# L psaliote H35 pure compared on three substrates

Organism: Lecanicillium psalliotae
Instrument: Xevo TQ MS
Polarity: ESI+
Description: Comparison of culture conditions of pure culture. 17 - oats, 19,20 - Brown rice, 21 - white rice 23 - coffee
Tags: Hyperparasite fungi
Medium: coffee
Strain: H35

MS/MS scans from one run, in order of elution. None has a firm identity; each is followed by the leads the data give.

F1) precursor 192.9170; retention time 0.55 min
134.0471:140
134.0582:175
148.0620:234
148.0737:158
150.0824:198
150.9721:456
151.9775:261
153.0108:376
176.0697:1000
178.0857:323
Unassigned.

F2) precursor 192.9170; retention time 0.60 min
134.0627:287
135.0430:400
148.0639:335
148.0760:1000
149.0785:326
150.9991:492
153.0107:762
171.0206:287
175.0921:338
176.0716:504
Unknown.

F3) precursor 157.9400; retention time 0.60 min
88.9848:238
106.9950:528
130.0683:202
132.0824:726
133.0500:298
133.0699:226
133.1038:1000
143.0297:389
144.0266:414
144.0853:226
Unknown.

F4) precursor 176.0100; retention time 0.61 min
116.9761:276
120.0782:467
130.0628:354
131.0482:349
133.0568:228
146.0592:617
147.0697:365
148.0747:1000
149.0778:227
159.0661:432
Not annotated.

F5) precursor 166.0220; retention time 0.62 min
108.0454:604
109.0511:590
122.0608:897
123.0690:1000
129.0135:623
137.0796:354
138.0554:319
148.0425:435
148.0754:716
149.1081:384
Not annotated.

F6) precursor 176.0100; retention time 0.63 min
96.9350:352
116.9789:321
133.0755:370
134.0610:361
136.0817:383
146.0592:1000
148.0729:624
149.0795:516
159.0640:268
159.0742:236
Not annotated.

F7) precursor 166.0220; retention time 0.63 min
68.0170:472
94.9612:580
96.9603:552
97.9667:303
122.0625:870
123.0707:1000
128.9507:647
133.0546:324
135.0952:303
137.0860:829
Unassigned.

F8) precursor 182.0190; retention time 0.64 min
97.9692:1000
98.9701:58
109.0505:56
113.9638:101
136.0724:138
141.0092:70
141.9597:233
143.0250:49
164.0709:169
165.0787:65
Likely inorganic or metal-containing ion. (p = 0.80)

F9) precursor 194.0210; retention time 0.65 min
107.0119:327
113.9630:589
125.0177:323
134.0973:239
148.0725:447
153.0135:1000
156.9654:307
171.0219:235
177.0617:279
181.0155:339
Unassigned.

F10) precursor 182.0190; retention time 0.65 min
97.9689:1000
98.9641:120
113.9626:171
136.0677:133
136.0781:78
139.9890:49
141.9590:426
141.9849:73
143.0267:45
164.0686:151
Likely inorganic or metal-containing ion. (p = 0.80)

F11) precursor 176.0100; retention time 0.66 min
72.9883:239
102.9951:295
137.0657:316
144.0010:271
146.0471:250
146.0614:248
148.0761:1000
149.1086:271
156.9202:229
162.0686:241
Not annotated.

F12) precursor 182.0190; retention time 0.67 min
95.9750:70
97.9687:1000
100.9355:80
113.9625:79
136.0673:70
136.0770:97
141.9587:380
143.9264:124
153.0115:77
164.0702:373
Likely inorganic or metal-containing ion. This scan alone may not settle the call. (p = 0.78)

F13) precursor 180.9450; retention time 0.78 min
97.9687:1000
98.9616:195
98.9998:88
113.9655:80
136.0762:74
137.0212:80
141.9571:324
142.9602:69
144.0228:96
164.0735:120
Likely inorganic or metal-containing ion. (p = 0.80)

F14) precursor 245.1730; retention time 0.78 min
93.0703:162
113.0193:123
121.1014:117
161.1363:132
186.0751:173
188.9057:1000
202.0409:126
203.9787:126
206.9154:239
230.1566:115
No confident match or formula.

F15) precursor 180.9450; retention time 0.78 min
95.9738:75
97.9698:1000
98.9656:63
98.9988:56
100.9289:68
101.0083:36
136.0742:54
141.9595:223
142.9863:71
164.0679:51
Likely inorganic or metal-containing ion. (p = 0.80)
